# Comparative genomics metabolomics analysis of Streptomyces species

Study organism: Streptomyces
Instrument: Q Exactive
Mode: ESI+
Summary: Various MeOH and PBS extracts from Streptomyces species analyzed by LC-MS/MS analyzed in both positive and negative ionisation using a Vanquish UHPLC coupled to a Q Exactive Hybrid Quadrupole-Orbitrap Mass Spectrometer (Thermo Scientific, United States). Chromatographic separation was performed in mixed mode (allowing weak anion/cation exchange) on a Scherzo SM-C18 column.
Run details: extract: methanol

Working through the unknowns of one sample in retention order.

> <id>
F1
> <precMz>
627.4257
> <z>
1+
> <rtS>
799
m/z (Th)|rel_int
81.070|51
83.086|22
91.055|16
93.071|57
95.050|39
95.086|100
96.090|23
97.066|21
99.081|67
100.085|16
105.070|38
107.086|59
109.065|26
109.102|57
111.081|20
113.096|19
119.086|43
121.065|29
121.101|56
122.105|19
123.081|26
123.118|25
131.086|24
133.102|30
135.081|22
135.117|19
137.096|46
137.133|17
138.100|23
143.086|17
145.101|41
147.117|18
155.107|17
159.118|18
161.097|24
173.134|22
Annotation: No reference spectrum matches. Formula candidates: C38H59O7+ (score 0.85, explains 96%). The first would be C38H58O7 as [M+H]+. If C38H59O7+: peaks explained: 173.134 C13H17+, 161.097 C11H13O+, 159.118 C12H15+, 155.107 C9H15O2+, 147.117 C11H15+, 145.101 C11H13+, 143.086 C11H11+, 137.133 C10H17+, 137.096 C9H13O+, 135.117 C10H15+, 135.081 C9H11O+, 133.102 C10H13+, 131.086 C10H11+, 123.118 C9H15+, 123.081 C8H11O+, 121.101 C9H13+, 121.065 C8H9O+, 119.086 C9H11+, 113.096 C7H13O+, 111.081 C7H11O+, 109.102 C8H13+, 109.065 C7H9O+, 107.086 C8H11+, 105.070 C8H9+, 99.081 C6H11O+, 97.066 C6H9O+, 95.086 C7H11+, 95.050 C6H7O+, 93.071 C7H9+, 91.055 C7H7+, 83.086 C6H11+, 81.070 C6H9+.

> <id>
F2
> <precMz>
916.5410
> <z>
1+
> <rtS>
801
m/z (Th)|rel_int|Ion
147.019|4|
175.069|4|
196.058|27|C7H11NNaO4+
205.120|9|C11H18NaO2+
238.190|4|
278.214|4|
347.801|4|
378.189|74|C18H29NNaO6+
392.203|20|
515.297|26|
529.314|100|C29H46NaO7+
916.540|86|C48H79NNaO14+ precursor
Annotation: Best ion formula, uncertain: C48H79NNaO14+. Confidence 0.65.

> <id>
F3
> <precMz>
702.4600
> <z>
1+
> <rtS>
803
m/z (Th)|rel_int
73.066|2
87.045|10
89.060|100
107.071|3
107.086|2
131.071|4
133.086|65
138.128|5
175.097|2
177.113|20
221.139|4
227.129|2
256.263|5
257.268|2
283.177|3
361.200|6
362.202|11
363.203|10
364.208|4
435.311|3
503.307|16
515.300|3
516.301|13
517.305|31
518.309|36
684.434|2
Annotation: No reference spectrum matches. No confident formula. Small ions: 133.086 C6H13O3+, 89.060 C4H9O2+, 87.045 C4H7O2+. Often a marker: 133.086 (polyethylene glycol unit), 89.060 (polyethylene glycol unit); isomers are possible.

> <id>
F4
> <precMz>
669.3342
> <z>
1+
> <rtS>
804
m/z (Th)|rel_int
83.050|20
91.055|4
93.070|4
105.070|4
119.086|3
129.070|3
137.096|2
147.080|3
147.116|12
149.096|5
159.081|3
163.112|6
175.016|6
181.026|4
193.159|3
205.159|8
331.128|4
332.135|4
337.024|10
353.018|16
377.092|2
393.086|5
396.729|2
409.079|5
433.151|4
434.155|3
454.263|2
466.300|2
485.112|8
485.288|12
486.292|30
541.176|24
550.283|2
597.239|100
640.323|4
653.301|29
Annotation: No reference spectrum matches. No confident formula. Small ions: 163.112 C11H15O+, 149.096 C10H13O+, 83.050 C5H7O+.

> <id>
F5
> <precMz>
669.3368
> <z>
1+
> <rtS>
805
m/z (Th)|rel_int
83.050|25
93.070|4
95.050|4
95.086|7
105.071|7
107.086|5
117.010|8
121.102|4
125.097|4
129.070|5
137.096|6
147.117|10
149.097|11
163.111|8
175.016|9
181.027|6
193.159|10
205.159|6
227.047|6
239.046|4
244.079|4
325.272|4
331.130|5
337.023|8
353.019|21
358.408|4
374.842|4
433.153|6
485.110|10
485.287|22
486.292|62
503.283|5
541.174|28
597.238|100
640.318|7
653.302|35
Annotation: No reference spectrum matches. No confident formula. Small ions: 149.097 C10H13O+, 147.117 C11H15+, 105.071 C8H9+, 95.086 C7H11+, 83.050 C5H7O+.

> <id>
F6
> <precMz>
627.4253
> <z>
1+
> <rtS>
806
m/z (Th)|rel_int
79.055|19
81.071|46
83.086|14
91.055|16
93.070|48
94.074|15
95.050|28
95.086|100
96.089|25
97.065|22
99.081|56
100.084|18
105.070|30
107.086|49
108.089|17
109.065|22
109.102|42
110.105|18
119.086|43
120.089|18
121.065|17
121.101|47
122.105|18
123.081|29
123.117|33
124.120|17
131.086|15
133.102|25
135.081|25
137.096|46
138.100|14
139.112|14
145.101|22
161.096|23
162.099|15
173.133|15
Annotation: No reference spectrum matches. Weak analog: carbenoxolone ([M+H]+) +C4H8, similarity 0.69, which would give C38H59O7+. Formula candidates: C38H59O7+ (score 0.80, explains 96%). The first would be C38H58O7 as [M+H]+. If C38H59O7+: main product ions: 173.133 C13H17+, 161.096 C11H13O+, 145.101 C11H13+, 139.112 C9H15O+, 137.096 C9H13O+, 135.081 C9H11O+, 133.102 C10H13+, 131.086 C10H11+, 123.117 C9H15+, 123.081 C8H11O+, 121.101 C9H13+, 121.065 C8H9O+, 119.086 C9H11+, 109.102 C8H13+, 109.065 C7H9O+, 107.086 C8H11+, 105.070 C8H9+, 99.081 C6H11O+, 97.065 C6H9O+, 95.086 C7H11+, 95.050 C6H7O+, 93.070 C7H9+, 91.055 C7H7+, 83.086 C6H11+, 81.071 C6H9+, 79.055 C6H7+.

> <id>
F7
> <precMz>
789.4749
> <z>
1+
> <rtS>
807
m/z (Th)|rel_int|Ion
81.070|2|
87.045|16|C4H7O2+
89.060|100|
107.071|3|
117.092|3|
127.073|6|C5H12NaO2+
131.070|6|C6H11O3+
133.086|63|
175.096|4|
177.112|22|
237.110|7|C11H18NaO4+
309.191|3|
327.205|2|
355.030|2|
413.094|3|
543.319|2|
544.336|6|
591.359|8|
690.171|2|
728.876|2|
730.464|3|
738.239|2|
746.487|11|
772.470|10|
Annotation: C42H70NaO12+; most likely C42H70O12 as [M+Na]+. No structure assigned. Another ion of the same compound would help confirm this. Confidence 0.79.

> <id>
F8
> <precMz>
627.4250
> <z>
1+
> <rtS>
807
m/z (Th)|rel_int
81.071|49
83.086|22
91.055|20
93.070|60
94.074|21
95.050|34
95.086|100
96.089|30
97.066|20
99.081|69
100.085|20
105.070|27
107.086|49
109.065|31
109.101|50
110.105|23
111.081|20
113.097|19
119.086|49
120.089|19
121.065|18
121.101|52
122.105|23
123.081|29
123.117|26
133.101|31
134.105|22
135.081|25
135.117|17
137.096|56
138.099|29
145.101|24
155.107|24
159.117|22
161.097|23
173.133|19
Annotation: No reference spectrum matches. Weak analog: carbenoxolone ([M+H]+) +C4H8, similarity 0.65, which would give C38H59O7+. Formula candidates: C38H59O7+ (score 0.75, explains 91%). The first would be C38H58O7 as [M+H]+. If C38H59O7+: main product ions: 173.133 C13H17+, 161.097 C11H13O+, 159.117 C12H15+, 155.107 C9H15O2+, 145.101 C11H13+, 137.096 C9H13O+, 135.117 C10H15+, 135.081 C9H11O+, 133.101 C10H13+, 123.117 C9H15+, 123.081 C8H11O+, 121.101 C9H13+, 121.065 C8H9O+, 119.086 C9H11+, 113.097 C7H13O+, 111.081 C7H11O+, 109.101 C8H13+, 109.065 C7H9O+, 107.086 C8H11+, 105.070 C8H9+, 99.081 C6H11O+, 97.066 C6H9O+, 95.086 C7H11+, 95.050 C6H7O+, 93.070 C7H9+, 91.055 C7H7+, 83.086 C6H11+, 81.071 C6H9+.

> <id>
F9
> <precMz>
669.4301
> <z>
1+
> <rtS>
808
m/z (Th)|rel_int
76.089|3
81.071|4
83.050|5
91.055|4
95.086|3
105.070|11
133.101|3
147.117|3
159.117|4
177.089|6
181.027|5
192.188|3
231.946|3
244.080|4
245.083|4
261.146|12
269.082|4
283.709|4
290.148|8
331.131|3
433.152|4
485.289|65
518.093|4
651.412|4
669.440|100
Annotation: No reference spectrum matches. No confident formula. Small ions: 159.117 C12H15+, 133.101 C10H13+, 105.070 C8H9+, 95.086 C7H11+, 91.055 C7H7+, 83.050 C5H7O+.

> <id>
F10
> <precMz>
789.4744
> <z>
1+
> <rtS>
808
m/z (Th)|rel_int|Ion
71.086|3|
72.081|6|
87.045|13|C4H7O2+
89.060|100|
90.064|12|
95.086|4|
107.071|5|C4H11O3+
115.123|12|
123.043|3|
130.087|4|
131.070|3|
133.086|52|
134.090|7|
177.112|17|
178.116|6|
250.967|3|
592.365|5|
Annotation: Best ion formula, uncertain: C42H70NaO12+. Another ion of the same compound would help confirm this. Confidence 0.68.

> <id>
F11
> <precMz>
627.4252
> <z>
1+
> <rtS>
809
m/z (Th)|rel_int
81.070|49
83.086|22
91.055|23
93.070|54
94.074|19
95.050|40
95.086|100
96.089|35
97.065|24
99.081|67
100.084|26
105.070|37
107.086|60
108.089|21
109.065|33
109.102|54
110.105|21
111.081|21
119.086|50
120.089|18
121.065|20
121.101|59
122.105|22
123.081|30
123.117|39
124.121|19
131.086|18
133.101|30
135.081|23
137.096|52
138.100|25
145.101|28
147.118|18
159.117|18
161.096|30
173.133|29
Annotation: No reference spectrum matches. Formula candidates: C38H59O7+ (score 0.83, explains 83%). The first would be C38H58O7 as [M+H]+. If C38H59O7+: assigned ions: 173.133 C13H17+, 161.096 C11H13O+, 159.117 C12H15+, 147.118 C11H15+, 145.101 C11H13+, 137.096 C9H13O+, 135.081 C9H11O+, 133.101 C10H13+, 131.086 C10H11+, 123.117 C9H15+, 123.081 C8H11O+, 121.101 C9H13+, 121.065 C8H9O+, 119.086 C9H11+, 111.081 C7H11O+, 109.102 C8H13+, 109.065 C7H9O+, 107.086 C8H11+, 105.070 C8H9+, 99.081 C6H11O+, 97.065 C6H9O+, 95.086 C7H11+, 95.050 C6H7O+, 93.070 C7H9+, 91.055 C7H7+, 83.086 C6H11+, 81.070 C6H9+.

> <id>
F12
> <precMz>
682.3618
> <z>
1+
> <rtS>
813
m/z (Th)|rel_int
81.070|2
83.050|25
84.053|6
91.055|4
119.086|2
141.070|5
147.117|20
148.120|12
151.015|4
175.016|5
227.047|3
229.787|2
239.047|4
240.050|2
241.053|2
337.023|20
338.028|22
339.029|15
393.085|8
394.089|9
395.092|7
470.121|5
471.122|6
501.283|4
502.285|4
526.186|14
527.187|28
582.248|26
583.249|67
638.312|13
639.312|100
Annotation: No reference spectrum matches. No confident formula. Small ions: 147.117 C11H15+, 83.050 C5H7O+.

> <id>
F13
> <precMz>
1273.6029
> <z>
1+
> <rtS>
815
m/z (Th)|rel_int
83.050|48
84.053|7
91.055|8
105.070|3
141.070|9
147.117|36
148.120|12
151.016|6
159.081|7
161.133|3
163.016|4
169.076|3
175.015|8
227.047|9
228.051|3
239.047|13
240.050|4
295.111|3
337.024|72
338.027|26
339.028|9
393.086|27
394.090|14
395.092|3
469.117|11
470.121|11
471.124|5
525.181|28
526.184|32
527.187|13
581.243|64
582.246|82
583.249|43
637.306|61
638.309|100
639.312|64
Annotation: The ion at 637.306 would be the monomer if this is a proton-bound dimer. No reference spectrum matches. No confident formula. Small ions: 159.081 C11H11O+, 147.117 C11H15+, 141.070 C11H9+, 91.055 C7H7+, 83.050 C5H7O+.

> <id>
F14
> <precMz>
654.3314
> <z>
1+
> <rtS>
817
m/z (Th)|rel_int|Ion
83.050|21|C5H7O+
84.053|8|
91.055|4|C7H7+
105.070|2|
133.102|2|
141.070|3|
147.117|19|C11H15+
148.120|10|
149.123|2|
151.016|2|
159.081|2|
227.047|2|
228.050|3|
239.047|4|
240.050|4|
337.023|18|
338.027|19|C18H12O3P2+•
339.028|16|
393.084|7|
394.089|11|
395.092|8|
414.059|2|
470.120|7|
471.124|9|
471.272|6|
472.275|13|C24H44NO4P2+
525.178|3|
526.184|14|
527.186|29|C24H35NO8P2+•
581.238|3|
582.248|15|
583.249|80|C28H43NO8P2+•
639.312|100|C32H51NO8P2+•
Annotation: Best ion formula, uncertain: C33H54NO8P2+. This scan alone may not settle the call. Confidence 0.76.

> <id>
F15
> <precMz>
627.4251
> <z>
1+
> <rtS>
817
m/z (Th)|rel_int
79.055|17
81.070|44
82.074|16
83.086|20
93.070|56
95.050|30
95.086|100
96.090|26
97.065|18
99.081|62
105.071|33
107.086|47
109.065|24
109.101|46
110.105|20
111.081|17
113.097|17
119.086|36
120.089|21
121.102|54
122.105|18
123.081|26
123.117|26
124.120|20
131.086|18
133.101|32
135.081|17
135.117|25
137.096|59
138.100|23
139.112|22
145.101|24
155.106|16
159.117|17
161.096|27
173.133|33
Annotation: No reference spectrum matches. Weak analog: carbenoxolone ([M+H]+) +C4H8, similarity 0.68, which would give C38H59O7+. Formula candidates: C38H59O7+ (score 0.79, explains 96%). The first would be C38H58O7 as [M+H]+. If C38H59O7+: main product ions: 173.133 C13H17+, 161.096 C11H13O+, 159.117 C12H15+, 155.106 C9H15O2+, 145.101 C11H13+, 139.112 C9H15O+, 137.096 C9H13O+, 135.117 C10H15+, 135.081 C9H11O+, 133.101 C10H13+, 131.086 C10H11+, 123.117 C9H15+, 123.081 C8H11O+, 121.102 C9H13+, 119.086 C9H11+, 113.097 C7H13O+, 111.081 C7H11O+, 109.101 C8H13+, 109.065 C7H9O+, 107.086 C8H11+, 105.071 C8H9+, 99.081 C6H11O+, 97.065 C6H9O+, 95.086 C7H11+, 95.050 C6H7O+, 93.070 C7H9+, 83.086 C6H11+, 81.070 C6H9+, 79.055 C6H7+.
